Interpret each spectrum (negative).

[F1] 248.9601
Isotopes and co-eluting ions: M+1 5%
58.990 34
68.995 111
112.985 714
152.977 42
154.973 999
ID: Reads as inorganic or metal-containing ion. (p = 0.80). Retention time: 33 s. CE 30.

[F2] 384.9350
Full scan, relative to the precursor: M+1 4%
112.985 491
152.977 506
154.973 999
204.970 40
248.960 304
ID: Reads as inorganic or metal-containing ion. (p = 0.80). Retention time: 34 s. CE 30.

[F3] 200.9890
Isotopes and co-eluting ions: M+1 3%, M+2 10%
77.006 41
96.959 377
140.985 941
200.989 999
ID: Reads as inorganic or metal-containing ion. (p = 0.80). Retention time: 34 s. CE 30.

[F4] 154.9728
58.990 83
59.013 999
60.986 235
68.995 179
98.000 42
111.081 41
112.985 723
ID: Likely salt cluster ion: C2H5O4NaK-. (p = 0.97) The spectrum may be mixed. Retention time: 35 s. CE 30.

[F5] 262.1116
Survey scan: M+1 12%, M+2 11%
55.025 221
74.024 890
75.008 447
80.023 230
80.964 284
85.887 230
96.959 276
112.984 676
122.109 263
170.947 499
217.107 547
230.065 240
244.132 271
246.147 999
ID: Best ion formula, uncertain: C11H20NO4S-. Much of the strong signal is not assigned to this ion. Retention time: 36 s. CE 30.

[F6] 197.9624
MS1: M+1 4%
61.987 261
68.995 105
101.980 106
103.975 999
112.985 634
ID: Reads as inorganic or metal-containing ion. (p = 0.80). Retention time: 38 s. CE 30.

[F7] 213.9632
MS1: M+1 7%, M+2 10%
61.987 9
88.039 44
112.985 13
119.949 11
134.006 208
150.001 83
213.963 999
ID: Tentatively 2-Benzothiazolesulfonic acid, O=S(=O)(O)c1nc2ccccc2s1 (C7H5NO3S2, [M-H]-). (p = 0.62). Retention time: 42 s. CE 30.
Peak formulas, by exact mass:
- 213.963 precursor
- 150.001 C7H4NOS-
- 134.006 C7H4NS-
Chance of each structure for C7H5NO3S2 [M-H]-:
- 2-Benzothiazolesulfonic acid, O=S(=O)(O)c1nc2ccccc2s1 0.62
- none of these 0.38

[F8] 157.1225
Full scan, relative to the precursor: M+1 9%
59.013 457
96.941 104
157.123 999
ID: Tentatively Heptyl acetate, CCCCCCCOC(C)=O (C9H18O2, [M-H]-). (p = 0.63). Retention time: 43 s. CE 30.
Peak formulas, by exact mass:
- 157.123 precursor
- 59.013 C2H3O2-
Chance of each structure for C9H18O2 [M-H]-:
- Heptyl acetate, CCCCCCCOC(C)=O 0.63
- none of these 0.37

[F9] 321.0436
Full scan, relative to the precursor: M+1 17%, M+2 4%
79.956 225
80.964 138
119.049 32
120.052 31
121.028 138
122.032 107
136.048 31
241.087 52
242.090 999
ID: Ion C15H13O6S-, likely [M-H]- of C15H14O6S; structure open. Much of the strong signal is not assigned to this ion. Retention time: 43 s. CE 30.

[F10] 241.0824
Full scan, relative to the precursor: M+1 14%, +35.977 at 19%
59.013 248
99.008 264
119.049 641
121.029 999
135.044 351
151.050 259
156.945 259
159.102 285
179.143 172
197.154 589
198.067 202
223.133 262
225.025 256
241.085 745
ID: Best ion formula, uncertain: C10H13N2O5-. (p = 0.52). Retention time: 46 s. CE 30.
Peak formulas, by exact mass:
- 151.050 C7H7N2O2-
- 135.044 C8H7O2-
- 121.029 C7H5O2-
- 119.049 C8H7O-
- 99.008 C4H3O3-
- 59.013 C2H3O2-

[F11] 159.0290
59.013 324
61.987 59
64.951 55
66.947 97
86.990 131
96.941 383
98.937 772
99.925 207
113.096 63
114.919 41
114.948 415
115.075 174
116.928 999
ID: Reads as inorganic or metal-containing ion. (p = 0.80) The spectrum may be mixed. Retention time: 46 s. CE 30.

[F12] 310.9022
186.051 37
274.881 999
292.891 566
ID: Reads as inorganic or metal-containing ion. (p = 0.80). Retention time: 48 s. CE 30.

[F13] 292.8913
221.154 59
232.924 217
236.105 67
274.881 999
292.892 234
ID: Reads as inorganic or metal-containing ion. (p = 0.80) The spectrum may be mixed. Retention time: 48 s. CE 30.

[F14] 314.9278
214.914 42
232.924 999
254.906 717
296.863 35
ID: Reads as inorganic or metal-containing ion. (p = 0.80). Retention time: 49 s. CE 30.

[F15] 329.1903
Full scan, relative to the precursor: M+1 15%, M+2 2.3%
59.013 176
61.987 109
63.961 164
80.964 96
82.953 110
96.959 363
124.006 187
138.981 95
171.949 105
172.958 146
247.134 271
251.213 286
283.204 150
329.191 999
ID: No confident formula. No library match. Retention time: 49 s. CE 30.

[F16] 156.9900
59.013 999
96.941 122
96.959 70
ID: Precursor loses H3PO4 to 59.013. No confident formula. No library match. The spectrum may be mixed. Retention time: 50 s. CE 30.

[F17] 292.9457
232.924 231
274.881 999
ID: Reads as inorganic or metal-containing ion. (p = 0.80) The spectrum may be mixed. Retention time: 50 s. CE 30.

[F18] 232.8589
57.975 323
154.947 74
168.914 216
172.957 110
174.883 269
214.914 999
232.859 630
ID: Reads as inorganic or metal-containing ion. (p = 0.80) The spectrum may be mixed. Retention time: 51 s. CE 30.

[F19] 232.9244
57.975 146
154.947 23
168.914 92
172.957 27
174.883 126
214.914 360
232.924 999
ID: Reads as inorganic or metal-containing ion. (p = 0.80). Retention time: 52 s. CE 30.

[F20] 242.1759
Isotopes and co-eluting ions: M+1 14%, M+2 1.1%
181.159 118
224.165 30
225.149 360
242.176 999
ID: Ion C13H24NO3-, likely [M-H]- of C13H25NO3; structure open. Retention time: 62 s. CE 30.

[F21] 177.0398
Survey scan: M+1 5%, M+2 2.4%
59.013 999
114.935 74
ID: Best ion formula, uncertain: C6H9O6-. (p = 0.66). Retention time: 62 s. CE 30.
Peak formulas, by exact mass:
- 59.013 C2H3O2-

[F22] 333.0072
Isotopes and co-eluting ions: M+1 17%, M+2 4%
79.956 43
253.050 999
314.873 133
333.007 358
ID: Ion C15H9O7S-, likely [M-H]- of C15H10O7S; structure open. Retention time: 63 s. CE 30.

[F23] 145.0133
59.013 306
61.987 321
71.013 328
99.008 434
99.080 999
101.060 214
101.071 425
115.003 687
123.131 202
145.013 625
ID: Ion formula C5H5O5-; adduct and structure open. The spectrum may be mixed. Retention time: 65 s. CE 30.

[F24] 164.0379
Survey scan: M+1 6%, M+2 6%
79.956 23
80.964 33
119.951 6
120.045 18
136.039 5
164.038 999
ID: Ion C5H10NO3S-, likely [M-H]- of C5H11NO3S; structure open. (p = 0.84). Retention time: 69 s. CE 30.
Peak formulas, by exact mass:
- 164.038 precursor
- 80.964 HO3S-
Chance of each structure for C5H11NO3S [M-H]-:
- Methionine sulfoxide, C[S+]([O-])CCC(N)C(=O)O 0.14
- none of these 0.86

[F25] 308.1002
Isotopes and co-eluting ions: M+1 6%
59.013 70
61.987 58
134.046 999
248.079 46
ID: Ion C12H14N5O5-, likely [M-H]- of C12H15N5O5; structure open. Class: Purine nucleosides. (p = 0.86). Retention time: 70 s. CE 30.
Peak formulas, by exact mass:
- 134.046 C5H4N5-
- 59.013 C2H3O2-
Chance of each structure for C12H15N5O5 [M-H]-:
- CC(=O)OCC1OC(n2cnc3c(N)ncnc32)C(O)C1O 0.37
- CC(=O)OC1C(CO)OC(n2cnc3c(N)ncnc32)C1O 0.07
- CC(=O)OC1C(O)C(CO)OC1n1cnc2c(N)ncnc21 0.05
- none of these 0.51

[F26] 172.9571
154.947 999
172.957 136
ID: Reads as inorganic or metal-containing ion. (p = 0.80). Retention time: 70 s. CE 30.

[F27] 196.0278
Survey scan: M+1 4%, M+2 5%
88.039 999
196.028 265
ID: Best ion formula, uncertain: C5H10NO5S-. (p = 0.52). Retention time: 70 s. CE 30.
Peak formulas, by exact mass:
- 196.028 precursor
- 88.039 C3H6NO2-
Chance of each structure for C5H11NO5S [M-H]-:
- Tauropine, CC(NCCS(=O)(=O)O)C(=O)O 0.47
- none of these 0.53

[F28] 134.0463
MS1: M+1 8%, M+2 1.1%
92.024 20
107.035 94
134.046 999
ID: Reads as inorganic or metal-containing ion. A better scan would help confirm this. (p = 0.78). Retention time: 73 s. CE 30.

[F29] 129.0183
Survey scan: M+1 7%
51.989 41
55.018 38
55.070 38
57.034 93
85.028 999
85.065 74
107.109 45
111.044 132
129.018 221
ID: Precursor loses CO2 to 85.028. No confident formula. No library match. Retention time: 74 s. CE 30.

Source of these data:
Sample origin: Mus musculus
Mass spectrometer: Thermo Q Exactive HF-X Orbitrap
Treatment: fed (control)
Extract: acetonitrile/methanol/water 4/4/2
Genotype: wild type
Method: HILIC negative mode
Material: Liver
This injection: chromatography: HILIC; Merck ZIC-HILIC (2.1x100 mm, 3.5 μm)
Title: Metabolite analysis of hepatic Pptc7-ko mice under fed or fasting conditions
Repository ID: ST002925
